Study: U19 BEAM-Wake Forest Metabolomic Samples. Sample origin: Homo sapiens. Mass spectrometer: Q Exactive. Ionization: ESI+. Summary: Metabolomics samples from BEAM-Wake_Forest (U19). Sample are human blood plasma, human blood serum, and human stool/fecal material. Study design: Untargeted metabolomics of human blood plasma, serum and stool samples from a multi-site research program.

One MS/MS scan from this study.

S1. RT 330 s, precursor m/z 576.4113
55.055 8 C4H7+
57.034 11 C3H5O+
57.070 10 C4H9+
59.050 73 C3H7O+
60.053 4
69.070 9 C5H9+
73.029 11 C3H5O2+
83.086 6 C6H11+
87.044 23 C4H7O2+
87.081 7 C5H11O+
89.060 100 C4H9O2+
90.063 4
90.977 4
91.888 13
101.060 18 C5H9O2+
101.096 7 C6H13O+
103.075 26 C5H11O2+
115.076 5 C6H11O2+
117.091 9 C6H13O2+
131.107 5 C7H15O2+
133.086 42 C6H13O3+
142.964 4
145.123 6 C8H17O2+
147.102 17 C7H15O3+
159.138 6 C9H19O2+
177.113 8 C8H17O4+
189.113 12 C9H17O4+
191.128 5 C9H19O4+
257.175 27 C14H25O4+
258.178 6
285.192 5
343.248 7 C19H35O5+
427.270 5
476.226 6
513.344 9 C28H49O8+ loss of C2H9NO
Ion C30H58NO9+, likely [M+NH4]+ of C30H54O9; structure open. A better scan would help confirm this.
Possible structures for C30H54O9 [M+NH4]+ (probability): Anapoe-X-114, CC(C)(C)CC(C)(C)c1ccc(OCCOCCOCCOCCOCCOCCOCCOCCO)cc1: 43% | CCCCCCCCc1ccc(OCCOCCOCCOCCOCCOCCOCCOCCO)cc1: 9% | not listed: 48%
